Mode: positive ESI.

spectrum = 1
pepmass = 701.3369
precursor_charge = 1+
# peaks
(701.334, 100%) [precursor] (573.275, 17%) (430.216, 14%) (656.314, 13%) [C28H43N9NaO8+]
(476.224, 5%) (327.880, 3%) (247.973, 3%) (289.906, 3%)
$$$$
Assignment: C29H46N10NaO9+; most likely C29H46N10O9 as [M+Na]+. No structure assigned. Likely class: Polypeptides. A better scan would help confirm this. Estimated probability 0.91. It comes off at 1.1 min.
Possible structures for C29H46N10O9 [M+Na]+ (probability): 0.45 CC(C)CC(NC(=O)CNC(=O)C(CCC(N)=O)NC(=O)C(N)Cc1cnc[nH]1)C(=O)N1CCCC1C(=O)NC(CCC(N)=O)C(=O)O; 0.06 CCC(C)C(NC(=O)CNC(=O)C(CCC(N)=O)NC(=O)C(N)Cc1cnc[nH]1)C(=O)N1CCCC1C(=O)NC(CCC(N)=O)C(=O)O (in silico); 0.49 something else

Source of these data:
Organisms in the study include: Pseudomonas, Bacillus
Mass spectrometer: Q Exactive
Study design: Time course of interaction between Pseudomonas and Bacillus in LB medium, sampled at 24, 48, 72 and 96 hours. Cultures include Bacillus strain 3610, Pseudomonas strain 1606, a T6SS-related strain and a triple mutant, plus LB medium controls.
Time: 72 hours
Project: Pseud Bac timecourse
